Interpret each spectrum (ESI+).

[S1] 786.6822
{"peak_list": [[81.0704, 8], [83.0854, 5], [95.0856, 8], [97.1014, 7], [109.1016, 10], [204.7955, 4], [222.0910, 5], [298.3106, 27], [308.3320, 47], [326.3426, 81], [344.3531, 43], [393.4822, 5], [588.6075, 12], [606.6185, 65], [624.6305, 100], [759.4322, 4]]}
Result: A weak lead: HexCer 40:0;O2, C46H91NO8, [M+H]+. Estimated probability 0.52. RT = 599 s.
Peak formulas, by exact mass: m/z 81.0704 C6H9+; m/z 83.0854 C6H11+; m/z 95.0856 C7H11+; m/z 97.1014 C7H13+; m/z 109.1016 C8H13+; m/z 298.3106 C19H40NO+; m/z 308.3320 C21H42N+; m/z 326.3426 C21H44NO+; m/z 344.3531 C21H46NO2+; m/z 588.6075 C40H78NO+ (C6H14O7 lost); m/z 606.6185 C40H80NO2+ (C6H12O6 lost); m/z 624.6305 C40H82NO3+ (C6H10O5 lost)

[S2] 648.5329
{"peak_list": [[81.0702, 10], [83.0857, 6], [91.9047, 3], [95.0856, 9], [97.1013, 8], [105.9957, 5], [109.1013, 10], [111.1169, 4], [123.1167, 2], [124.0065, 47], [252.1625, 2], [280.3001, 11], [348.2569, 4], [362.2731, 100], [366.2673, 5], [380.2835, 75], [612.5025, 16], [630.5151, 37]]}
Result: Fragments with one fitting formula: 109.1013 C8H13+, 97.1013 C7H13+, 95.0856 C7H11+, 83.0857 C6H11+, 81.0702 C6H9+. No formula scored well. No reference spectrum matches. RT = 600 s

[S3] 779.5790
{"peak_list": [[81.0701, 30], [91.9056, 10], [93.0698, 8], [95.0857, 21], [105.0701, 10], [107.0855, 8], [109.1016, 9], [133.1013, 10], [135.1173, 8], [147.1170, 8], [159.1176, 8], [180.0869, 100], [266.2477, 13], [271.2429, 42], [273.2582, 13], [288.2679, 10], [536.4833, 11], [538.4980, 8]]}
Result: Fragments with one fitting formula: 159.1176 C12H15+, 147.1170 C11H15+, 135.1173 C10H15+, 133.1013 C10H13+, 109.1016 C8H13+, 107.0855 C8H11+, 105.0701 C8H9+, 95.0857 C7H11+, 93.0698 C7H9+, 81.0701 C6H9+. No formula scored well. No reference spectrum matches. RT = 602 s

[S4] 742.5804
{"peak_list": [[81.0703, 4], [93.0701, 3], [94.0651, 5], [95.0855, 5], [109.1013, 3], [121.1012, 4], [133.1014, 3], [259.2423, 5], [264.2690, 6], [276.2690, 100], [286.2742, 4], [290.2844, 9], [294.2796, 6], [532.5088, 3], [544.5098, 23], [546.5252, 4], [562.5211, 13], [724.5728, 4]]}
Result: Likely the lipid HexCer 36:2;O3 (C42H79NO9, [M+H]+). Estimated probability 0.89. RT = 603 s.
Peak formulas, by exact mass: m/z 81.0703 C6H9+; m/z 94.0651 C6H8N+; m/z 95.0855 C7H11+; m/z 259.2423 C19H31+; m/z 264.2690 C18H34N+; m/z 276.2690 C19H34N+; m/z 286.2742 C17H36NO2+; m/z 290.2844 C20H36N+; m/z 294.2796 C19H36NO+; m/z 544.5098 C36H66NO2+ (C6H14O7 lost); m/z 546.5252 C36H68NO2+ (C6H12O7 lost); m/z 562.5211 C36H68NO3+ (C6H12O6 lost); m/z 724.5728 C42H78NO8+ (H2O lost)

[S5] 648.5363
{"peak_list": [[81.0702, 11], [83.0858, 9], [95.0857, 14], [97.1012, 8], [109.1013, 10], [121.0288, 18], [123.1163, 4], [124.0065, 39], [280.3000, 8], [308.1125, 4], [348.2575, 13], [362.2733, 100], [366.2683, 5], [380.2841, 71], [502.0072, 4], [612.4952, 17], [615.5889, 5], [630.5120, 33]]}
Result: Fragments with one fitting formula: 109.1013 C8H13+, 97.1012 C7H13+, 95.0857 C7H11+, 83.0858 C6H11+, 81.0702 C6H9+. No formula scored well. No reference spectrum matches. RT = 604 s

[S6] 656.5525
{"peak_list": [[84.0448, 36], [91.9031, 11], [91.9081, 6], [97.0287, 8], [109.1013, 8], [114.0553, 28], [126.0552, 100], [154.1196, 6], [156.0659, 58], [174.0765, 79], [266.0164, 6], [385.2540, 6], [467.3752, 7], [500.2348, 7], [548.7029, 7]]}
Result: Fragments with one fitting formula: 174.0765 C7H12NO4+, 156.0659 C7H10NO3+, 126.0552 C6H8NO2+, 114.0553 C5H8NO2+, 109.1013 C8H13+, 97.0287 C5H5O2+, 84.0448 C4H6NO+. Often a marker: 84.0448 (glutamate or glutamine fragment); isomers are possible. No formula scored well. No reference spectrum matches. RT = 606 s

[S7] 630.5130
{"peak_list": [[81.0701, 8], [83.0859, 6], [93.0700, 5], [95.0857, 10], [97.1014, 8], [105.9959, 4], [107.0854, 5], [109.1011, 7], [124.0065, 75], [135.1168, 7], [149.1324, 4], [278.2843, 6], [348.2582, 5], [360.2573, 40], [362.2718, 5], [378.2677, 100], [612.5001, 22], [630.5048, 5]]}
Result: C36H72NO5S+; most likely C36H71NO5S as [M+H]+. No structure assigned. Class: Fatty Acyls. Estimated probability 0.86. RT = 606 s.
Peak formulas, by exact mass: m/z 81.0701 C6H9+; m/z 83.0859 C6H11+; m/z 93.0700 C7H9+; m/z 95.0857 C7H11+; m/z 97.1014 C7H13+; m/z 105.9959 C2H4NO2S+; m/z 107.0854 C8H11+; m/z 109.1011 C8H13+; m/z 124.0065 C2H6NO3S+; m/z 135.1168 C10H15+; m/z 149.1324 C11H17+; m/z 278.2843 C19H36N+; m/z 348.2582 C18H38NO3S+; m/z 360.2573 C19H38NO3S+; m/z 362.2718 C19H40NO3S+; m/z 378.2677 C19H40NO4S+
Possible structures for C36H71NO5S [M+H]+ (probability): CCCCCCCCCCCCCCC=CC(O)C(CS(=O)(=O)O)NC(=O)CCCCCCCCCCCCCCCC, p=49%; not listed, p=51%

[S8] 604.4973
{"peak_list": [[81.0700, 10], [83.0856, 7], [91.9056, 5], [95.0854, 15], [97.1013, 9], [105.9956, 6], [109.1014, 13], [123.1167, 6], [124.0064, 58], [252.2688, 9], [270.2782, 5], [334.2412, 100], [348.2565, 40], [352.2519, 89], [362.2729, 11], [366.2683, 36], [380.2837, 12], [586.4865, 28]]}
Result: C34H70NO5S+; most likely C34H69NO5S as [M+H]+. No structure assigned. Estimated probability 0.99. RT = 607 s.
Peak formulas, by exact mass: m/z 81.0700 C6H9+; m/z 83.0856 C6H11+; m/z 95.0854 C7H11+; m/z 97.1013 C7H13+; m/z 105.9956 C2H4NO2S+; m/z 109.1014 C8H13+; m/z 124.0064 C2H6NO3S+; m/z 252.2688 C17H34N+; m/z 334.2412 C17H36NO3S+; m/z 348.2565 C18H38NO3S+; m/z 352.2519 C17H38NO4S+; m/z 362.2729 C19H40NO3S+; m/z 366.2683 C18H40NO4S+; m/z 380.2837 C19H42NO4S+; m/z 586.4865 C34H68NO4S+ (H2O lost)
Possible structures for C34H69NO5S [M+H]+ (probability): 2-(heptadecanoylamino)-3-hydroxyheptadecane-1-sulfonic acid, CCCCCCCCCCCCCCCCC(=O)NC(CS(=O)(=O)O)C(O)CCCCCCCCCCCCCC, p=16%; not listed, p=84%

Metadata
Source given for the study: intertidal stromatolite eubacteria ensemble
Instrument: Q Exactive
Preparation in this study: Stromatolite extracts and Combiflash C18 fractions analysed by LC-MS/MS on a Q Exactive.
Sample metadata: setting: intertidal pool
Title: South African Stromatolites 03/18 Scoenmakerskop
